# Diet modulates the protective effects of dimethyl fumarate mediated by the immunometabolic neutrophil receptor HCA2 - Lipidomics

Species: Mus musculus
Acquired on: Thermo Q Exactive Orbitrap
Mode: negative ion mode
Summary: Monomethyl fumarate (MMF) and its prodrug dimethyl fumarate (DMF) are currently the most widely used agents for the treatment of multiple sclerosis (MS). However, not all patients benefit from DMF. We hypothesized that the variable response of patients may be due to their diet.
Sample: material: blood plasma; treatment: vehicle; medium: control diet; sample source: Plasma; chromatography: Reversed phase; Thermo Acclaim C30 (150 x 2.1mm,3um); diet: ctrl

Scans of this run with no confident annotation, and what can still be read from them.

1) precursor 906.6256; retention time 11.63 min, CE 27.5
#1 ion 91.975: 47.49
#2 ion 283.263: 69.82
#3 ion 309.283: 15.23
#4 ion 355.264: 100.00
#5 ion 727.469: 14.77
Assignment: Lipid PC 42:6 (C50H88NO8P, [M+HCOO]-); chains and positions are not fixed. This scan alone may not settle the call. (p = 0.90).
Fragment ions: 283.263 C18H35O2- | 309.283 C20H37O2-

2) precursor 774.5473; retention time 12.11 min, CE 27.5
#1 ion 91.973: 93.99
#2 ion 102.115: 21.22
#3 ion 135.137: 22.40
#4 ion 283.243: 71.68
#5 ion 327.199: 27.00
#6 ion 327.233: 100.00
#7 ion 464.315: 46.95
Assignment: Ion C45H77NO7P-, likely [M-H]- of C45H78NO7P; structure open. Class: Glycerophospholipids. (p = 0.84).
Fragment ions: 283.243 C21H31- | 327.199 C21H27O3-

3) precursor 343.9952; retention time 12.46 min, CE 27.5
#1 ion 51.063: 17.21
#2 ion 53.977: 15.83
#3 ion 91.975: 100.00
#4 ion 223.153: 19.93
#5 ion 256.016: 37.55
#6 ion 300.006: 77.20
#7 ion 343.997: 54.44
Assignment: Mass differences fit CO2 to 300.006. Candidate ion formulas, none certain: C8H12NO10P2- (66% of fragment height). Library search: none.

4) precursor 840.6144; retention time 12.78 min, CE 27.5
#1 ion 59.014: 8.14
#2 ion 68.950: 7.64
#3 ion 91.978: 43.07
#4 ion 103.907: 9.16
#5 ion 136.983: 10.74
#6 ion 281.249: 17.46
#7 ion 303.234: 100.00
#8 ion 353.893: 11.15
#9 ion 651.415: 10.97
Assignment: Ion C47H87NO9P-, likely [M+HCOO]- of C46H86NO7P; structure open. Class: Glycerophospholipids. This scan alone may not settle the call. (p = 0.92).
Fragment ions: 59.014 C2H3O2- | 281.249 C18H33O2- | 303.234 C20H31O2-

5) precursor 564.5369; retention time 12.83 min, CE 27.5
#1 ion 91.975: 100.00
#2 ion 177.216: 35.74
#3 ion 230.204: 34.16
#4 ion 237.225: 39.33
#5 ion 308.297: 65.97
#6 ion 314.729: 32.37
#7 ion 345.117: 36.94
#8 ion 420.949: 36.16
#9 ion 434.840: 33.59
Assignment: Ion formula probably C36H70NO3-. Much of the strong signal is not assigned to this ion.

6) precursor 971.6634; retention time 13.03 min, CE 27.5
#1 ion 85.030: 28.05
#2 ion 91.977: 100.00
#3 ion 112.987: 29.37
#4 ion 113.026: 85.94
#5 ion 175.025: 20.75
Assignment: Small ions: 113.026 C5H5O3-, 85.030 C4H5O2-. Possible markers: 113.026 (hexuronic acid or hexose fragment). No confident formula. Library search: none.

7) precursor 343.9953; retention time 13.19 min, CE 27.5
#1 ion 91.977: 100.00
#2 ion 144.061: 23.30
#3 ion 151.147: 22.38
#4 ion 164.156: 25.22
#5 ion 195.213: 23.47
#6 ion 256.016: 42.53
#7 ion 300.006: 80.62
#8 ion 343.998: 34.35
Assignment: Mass differences fit CO2 to 300.006. Candidate ion formulas, none certain: C7H11N3O9PS- (68% of fragment height). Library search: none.

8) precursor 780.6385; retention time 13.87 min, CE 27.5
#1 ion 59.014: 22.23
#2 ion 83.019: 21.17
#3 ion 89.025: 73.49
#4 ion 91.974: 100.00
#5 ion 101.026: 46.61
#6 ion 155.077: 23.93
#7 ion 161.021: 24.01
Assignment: Ion formula probably C46H86NO8-.

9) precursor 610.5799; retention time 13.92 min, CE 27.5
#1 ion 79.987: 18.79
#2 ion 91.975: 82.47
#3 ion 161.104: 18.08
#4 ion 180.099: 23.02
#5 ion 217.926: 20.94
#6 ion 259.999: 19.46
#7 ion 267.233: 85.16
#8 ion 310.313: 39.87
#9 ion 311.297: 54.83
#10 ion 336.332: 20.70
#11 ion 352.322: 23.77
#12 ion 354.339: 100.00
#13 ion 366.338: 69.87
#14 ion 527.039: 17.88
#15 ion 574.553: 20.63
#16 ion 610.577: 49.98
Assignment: Ion formula probably C38H76NO4-. Another ion of the same compound would help confirm this. (p = 0.52).
Fragment ions: 267.233 C17H31O2- | 310.313 C20H40NO- | 311.297 C20H39O2- | 352.322 C22H42NO2- | 354.339 C22H44NO2- | 366.338 C23H44NO2- | 610.577 precursor

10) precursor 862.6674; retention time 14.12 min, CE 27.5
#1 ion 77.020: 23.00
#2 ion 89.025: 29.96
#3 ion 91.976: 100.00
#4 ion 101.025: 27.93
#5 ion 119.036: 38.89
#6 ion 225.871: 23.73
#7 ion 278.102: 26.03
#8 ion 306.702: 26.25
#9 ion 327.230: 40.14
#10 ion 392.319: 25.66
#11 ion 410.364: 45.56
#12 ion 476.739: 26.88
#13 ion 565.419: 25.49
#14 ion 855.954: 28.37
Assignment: Small ions: 101.025 C4H5O3-, 89.025 C3H5O3-. Possible markers: 89.025 (lactate). No confident formula. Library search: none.

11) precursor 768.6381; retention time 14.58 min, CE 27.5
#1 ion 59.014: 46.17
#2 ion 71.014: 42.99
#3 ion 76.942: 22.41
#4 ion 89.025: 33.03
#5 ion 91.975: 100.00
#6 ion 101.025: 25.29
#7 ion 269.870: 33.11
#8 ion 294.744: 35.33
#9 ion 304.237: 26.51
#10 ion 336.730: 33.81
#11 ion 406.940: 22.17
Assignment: Tentatively the lipid HexCer 39:1;O2 (C45H87NO8, [M-H]-). (p = 0.61).
Fragment ions: 59.014 C2H3O2- | 71.014 C3H3O2- | 89.025 C3H5O3- | 101.025 C4H5O3-

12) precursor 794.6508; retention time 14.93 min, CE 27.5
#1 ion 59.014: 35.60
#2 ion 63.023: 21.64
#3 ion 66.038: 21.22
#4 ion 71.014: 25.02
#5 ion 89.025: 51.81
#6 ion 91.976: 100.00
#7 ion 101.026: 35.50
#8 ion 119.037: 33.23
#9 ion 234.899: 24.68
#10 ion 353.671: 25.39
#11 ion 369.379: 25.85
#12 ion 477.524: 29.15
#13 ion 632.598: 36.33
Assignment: Probably HexCer 41:2;O2, C47H89NO8, as [M-H]-. (p = 0.71).
Fragment ions: 59.014 C2H3O2- | 71.014 C3H3O2- | 89.025 C3H5O3- | 101.026 C4H5O3- | 632.598 C41H78NO3- (loss of C6H10O5)

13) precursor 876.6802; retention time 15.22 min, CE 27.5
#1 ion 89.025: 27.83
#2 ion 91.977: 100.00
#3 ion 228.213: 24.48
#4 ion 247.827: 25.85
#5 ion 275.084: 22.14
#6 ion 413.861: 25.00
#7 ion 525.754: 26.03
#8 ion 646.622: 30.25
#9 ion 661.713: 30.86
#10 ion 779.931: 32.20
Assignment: Ion formula probably C48H94NO12-. This scan alone may not settle the call. Much of the strong signal is not assigned to this ion.

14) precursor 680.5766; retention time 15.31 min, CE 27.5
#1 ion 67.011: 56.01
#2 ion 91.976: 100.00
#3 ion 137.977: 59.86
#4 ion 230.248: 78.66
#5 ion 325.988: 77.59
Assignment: Reads as inorganic or metal-containing ion. (p = 0.65)

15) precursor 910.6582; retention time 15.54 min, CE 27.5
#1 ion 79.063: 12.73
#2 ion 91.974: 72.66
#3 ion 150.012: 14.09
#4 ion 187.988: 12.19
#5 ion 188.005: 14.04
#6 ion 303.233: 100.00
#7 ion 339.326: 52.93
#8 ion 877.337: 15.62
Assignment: Tentatively the lipid HexCer 42:1;O4 (C48H93NO10, [M-H+HCOONa]-). Another ion of the same compound would help confirm this. (p = 0.54).
Fragment ions: 188.005 C2H6NO9- | 339.326 C22H43O2-
